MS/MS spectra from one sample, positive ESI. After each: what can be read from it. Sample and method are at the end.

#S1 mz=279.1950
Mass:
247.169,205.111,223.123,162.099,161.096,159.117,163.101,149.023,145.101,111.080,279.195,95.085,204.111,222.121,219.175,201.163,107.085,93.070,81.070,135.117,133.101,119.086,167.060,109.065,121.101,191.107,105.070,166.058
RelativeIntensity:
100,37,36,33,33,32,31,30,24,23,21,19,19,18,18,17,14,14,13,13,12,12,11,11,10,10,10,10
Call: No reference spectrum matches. Formula: undetermined. Fragments with one fitting formula: 159.117 C12H15+, 135.117 C10H15+, 121.101 C9H13+, 119.086 C9H11+, 111.080 C7H11O+, 109.065 C7H9O+, 107.085 C8H11+, 105.070 C8H9+, 95.085 C7H11+, 93.070 C7H9+, 81.070 C6H9+. RT = 10.3 min

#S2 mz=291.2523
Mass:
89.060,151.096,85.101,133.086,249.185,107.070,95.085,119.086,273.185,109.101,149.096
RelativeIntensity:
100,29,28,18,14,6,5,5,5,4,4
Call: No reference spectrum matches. Formula: undetermined. Fragments with one fitting formula: 151.096 C6H15O4+, 107.070 C4H11O3+, 89.060 C4H9O2+, 85.101 C6H13+. RT = 10.4 min

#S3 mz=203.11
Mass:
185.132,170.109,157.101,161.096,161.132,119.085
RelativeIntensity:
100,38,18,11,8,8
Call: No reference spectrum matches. Formula: undetermined. RT = 10.4 min

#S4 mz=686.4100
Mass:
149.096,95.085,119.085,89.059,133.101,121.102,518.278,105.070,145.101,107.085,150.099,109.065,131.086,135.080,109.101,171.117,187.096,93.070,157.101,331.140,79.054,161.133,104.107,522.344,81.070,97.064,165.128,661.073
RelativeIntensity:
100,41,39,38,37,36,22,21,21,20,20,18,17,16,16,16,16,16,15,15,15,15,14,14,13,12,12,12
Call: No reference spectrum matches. Formula: undetermined. Fragments with one fitting formula: 161.133 C12H17+, 157.101 C12H13+, 149.096 C10H13O+, 135.080 C9H11O+, 131.086 C10H11+, 121.102 C9H13+, 119.085 C9H11+, 109.101 C8H13+, 109.065 C7H9O+, 107.085 C8H11+, 105.070 C8H9+, 104.107 C5H14NO+, 97.064 C6H9O+, 95.085 C7H11+, 93.070 C7H9+, 89.059 C4H9O2+, 81.070 C6H9+, 79.054 C6H7+. RT = 10.4 min

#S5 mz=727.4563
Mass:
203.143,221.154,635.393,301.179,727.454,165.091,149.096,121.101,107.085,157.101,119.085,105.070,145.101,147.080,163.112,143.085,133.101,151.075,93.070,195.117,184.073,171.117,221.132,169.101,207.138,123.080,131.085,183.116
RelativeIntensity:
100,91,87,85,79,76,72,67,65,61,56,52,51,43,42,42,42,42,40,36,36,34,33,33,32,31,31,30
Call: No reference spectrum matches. Formula: undetermined. Fragments with one fitting formula: 171.117 C13H15+, 169.101 C13H13+, 163.112 C11H15O+, 157.101 C12H13+, 149.096 C10H13O+, 143.085 C11H11+, 131.085 C10H11+, 123.080 C8H11O+, 121.101 C9H13+, 119.085 C9H11+, 107.085 C8H11+, 105.070 C8H9+, 93.070 C7H9+. RT = 10.4 min

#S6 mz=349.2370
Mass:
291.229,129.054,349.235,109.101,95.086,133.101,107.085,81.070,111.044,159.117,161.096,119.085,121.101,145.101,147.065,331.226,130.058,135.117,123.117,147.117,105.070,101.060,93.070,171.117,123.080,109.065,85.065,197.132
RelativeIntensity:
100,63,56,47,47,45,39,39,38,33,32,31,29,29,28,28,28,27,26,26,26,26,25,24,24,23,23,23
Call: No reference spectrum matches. Formula: undetermined. Fragments with one fitting formula: 171.117 C13H15+, 159.117 C12H15+, 147.117 C11H15+, 147.065 C6H11O4+, 135.117 C10H15+, 129.054 C6H9O3+, 123.117 C9H15+, 121.101 C9H13+, 119.085 C9H11+, 111.044 C6H7O2+, 109.101 C8H13+, 109.065 C7H9O+, 107.085 C8H11+, 105.070 C8H9+, 101.060 C5H9O2+, 95.086 C7H11+, 93.070 C7H9+, 85.065 C5H9O+, 81.070 C6H9+. RT = 10.4 min

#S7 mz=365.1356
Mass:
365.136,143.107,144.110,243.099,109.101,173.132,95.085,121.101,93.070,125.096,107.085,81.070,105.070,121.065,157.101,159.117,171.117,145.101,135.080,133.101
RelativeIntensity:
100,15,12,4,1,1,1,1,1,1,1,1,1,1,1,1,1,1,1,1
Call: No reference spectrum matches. Formula: undetermined. Fragments with one fitting formula: 173.132 C13H17+, 143.107 C8H15O2+, 125.096 C8H13O+, 121.101 C9H13+, 109.101 C8H13+, 107.085 C8H11+, 95.085 C7H11+, 93.070 C7H9+. RT = 10.4 min

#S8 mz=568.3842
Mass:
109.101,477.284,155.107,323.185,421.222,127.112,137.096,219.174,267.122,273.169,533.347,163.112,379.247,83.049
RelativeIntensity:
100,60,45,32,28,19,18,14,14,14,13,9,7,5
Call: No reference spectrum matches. Formula: undetermined. Fragments with one fitting formula: 163.112 C11H15O+, 155.107 C9H15O2+, 137.096 C9H13O+, 127.112 C8H15O+, 109.101 C8H13+, 83.049 C5H7O+. RT = 10.5 min

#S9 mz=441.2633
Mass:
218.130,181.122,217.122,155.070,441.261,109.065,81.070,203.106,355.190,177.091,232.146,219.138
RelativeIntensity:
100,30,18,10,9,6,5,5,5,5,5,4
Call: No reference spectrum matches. Formula: undetermined. Fragments with one fitting formula: 155.070 C8H11O3+, 109.065 C7H9O+, 81.070 C6H9+. RT = 10.5 min

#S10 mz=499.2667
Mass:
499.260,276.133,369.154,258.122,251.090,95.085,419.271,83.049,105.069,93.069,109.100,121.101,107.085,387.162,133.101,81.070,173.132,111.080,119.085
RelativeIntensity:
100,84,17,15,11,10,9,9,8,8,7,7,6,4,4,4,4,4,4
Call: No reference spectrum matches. Formula: undetermined. Fragments with one fitting formula: 121.101 C9H13+, 109.100 C8H13+, 107.085 C8H11+, 105.069 C8H9+, 95.085 C7H11+, 93.069 C7H9+, 83.049 C5H7O+. RT = 10.5 min

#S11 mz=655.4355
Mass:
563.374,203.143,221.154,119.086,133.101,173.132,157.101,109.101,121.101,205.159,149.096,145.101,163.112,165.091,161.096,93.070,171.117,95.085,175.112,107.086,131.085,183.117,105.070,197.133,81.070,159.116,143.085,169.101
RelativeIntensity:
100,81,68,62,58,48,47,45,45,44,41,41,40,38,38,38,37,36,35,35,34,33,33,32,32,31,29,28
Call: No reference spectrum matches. Formula: undetermined. Fragments with one fitting formula: 173.132 C13H17+, 171.117 C13H15+, 169.101 C13H13+, 163.112 C11H15O+, 159.116 C12H15+, 157.101 C12H13+, 149.096 C10H13O+, 143.085 C11H11+, 131.085 C10H11+, 121.101 C9H13+, 119.086 C9H11+, 109.101 C8H13+, 107.086 C8H11+, 105.070 C8H9+, 95.085 C7H11+, 93.070 C7H9+, 81.070 C6H9+. RT = 10.5 min

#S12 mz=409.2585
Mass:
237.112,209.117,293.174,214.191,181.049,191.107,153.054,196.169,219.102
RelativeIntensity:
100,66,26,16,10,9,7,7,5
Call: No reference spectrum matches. Formula: undetermined. Fragments with one fitting formula: 153.054 C8H9O3+. RT = 10.5 min

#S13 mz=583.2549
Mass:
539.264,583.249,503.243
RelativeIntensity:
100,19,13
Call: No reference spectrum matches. Formula: undetermined. RT = 10.5 min

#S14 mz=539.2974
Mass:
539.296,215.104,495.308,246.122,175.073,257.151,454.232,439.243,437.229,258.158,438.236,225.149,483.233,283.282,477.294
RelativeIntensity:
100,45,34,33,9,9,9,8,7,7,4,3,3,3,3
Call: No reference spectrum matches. Formula: undetermined. RT = 10.5 min

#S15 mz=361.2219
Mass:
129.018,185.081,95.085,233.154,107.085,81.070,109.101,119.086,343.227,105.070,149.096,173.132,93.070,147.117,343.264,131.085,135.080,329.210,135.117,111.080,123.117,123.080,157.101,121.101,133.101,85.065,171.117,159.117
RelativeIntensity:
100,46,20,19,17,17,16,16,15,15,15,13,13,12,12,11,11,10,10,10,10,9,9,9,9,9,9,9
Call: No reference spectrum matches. Formula: undetermined. Fragments with one fitting formula: 159.117 C12H15+, 157.101 C12H13+, 149.096 C10H13O+, 147.117 C11H15+, 135.117 C10H15+, 135.080 C9H11O+, 131.085 C10H11+, 123.117 C9H15+, 123.080 C8H11O+, 121.101 C9H13+, 119.086 C9H11+, 111.080 C7H11O+, 109.101 C8H13+, 107.085 C8H11+, 105.070 C8H9+, 95.085 C7H11+, 93.070 C7H9+, 85.065 C5H9O+, 81.070 C6H9+. RT = 10.6 min
